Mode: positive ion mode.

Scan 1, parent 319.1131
S (30-100%) at m/z 72.0807 [C4H10N+] 84.0444 [C4H6NO+] 86.0963 [C5H12N+] 102.0549 [C4H8NO2+] 148.0604 [C5H10NO4+ (C7H9NO4 lost)].
M (5-30%) at m/z 55.0544 [C4H7+] 87.0996 90.0549 [C3H8NO2+] 130.0499 [C5H8NO3+ (C7H11NO5 lost)] 144.0652 [C6H10NO3+ (C6H9NO5 lost)] 172.0604 [C7H10NO4+ (C5H9NO4 lost)] 187.0710 [C7H11N2O4+ (C5H8O4 lost)] 201.0869 [C8H13N2O4+ (C4H6O4 lost)] 201.1234 [C9H17N2O3+ (C3H2O5 lost)] 215.1390 229.1177 [C10H17N2O4+ (C2H2O4 lost)] 243.1333 319.1166 [C12H19N2O8+ precursor].
Call: [M+H]+ of C12H18N2O8; a weak lead is CC(=O)NC(CCC(=O)O)C(=O)NC(CCC(=O)O)C(=O)O or something close to it. Class: Carboxylic acids and derivatives. A better scan would help confirm this. Confidence 0.61. It comes off at 1.1 min.
Structure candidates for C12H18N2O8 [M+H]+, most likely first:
  0.61 CC(=O)NC(CCC(=O)O)C(=O)NC(CCC(=O)O)C(=O)O
  0.39 not listed

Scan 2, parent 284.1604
S (30-100%) at m/z 70.0651 [C4H8N+] 116.0706 [C5H10NO2+ (C8H12N2O2 lost)] 169.0971 [C8H13N2O2+ (C5H9NO2 lost)].
M (5-30%) at m/z 141.1022 [C7H13N2O+ (C6H9NO3 lost)] 187.1077 [C8H15N2O3+ (C5H7NO lost)] 284.1606 [C13H22N3O4+ precursor].
W (0-5%) at m/z 74.0600 [C3H8NO+].
Call: [M+H]+ of C13H21N3O4; probably Pro-Ala-Pro, CC(NC(=O)C1CCCN1)C(=O)N1CCCC1C(=O)O or a near isomer. Confidence 0.73. It comes off at 1.1 min.
Structure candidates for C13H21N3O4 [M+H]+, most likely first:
  0.73 Pro-Ala-Pro, CC(NC(=O)C1CCCN1)C(=O)N1CCCC1C(=O)O
  0.04 Ala-Pro-Pro, CC(N)C(=O)N1CCCC1C(=O)N1CCCC1C(=O)O
  0.23 not listed

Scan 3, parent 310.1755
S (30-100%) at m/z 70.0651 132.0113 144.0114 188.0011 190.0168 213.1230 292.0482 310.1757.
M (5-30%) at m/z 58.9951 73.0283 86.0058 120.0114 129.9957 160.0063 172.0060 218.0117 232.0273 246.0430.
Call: Ion formula C15H24N3O4+; adduct and structure open. Some main peaks are unassigned, so the spectrum may be mixed. It comes off at 1.1 min.

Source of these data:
Organism: Mus musculus
Acquired on: Q Exactive
Extract: 70% methanol
Material: ileum
Title: BAAT knockout mouse metabolome
MassIVE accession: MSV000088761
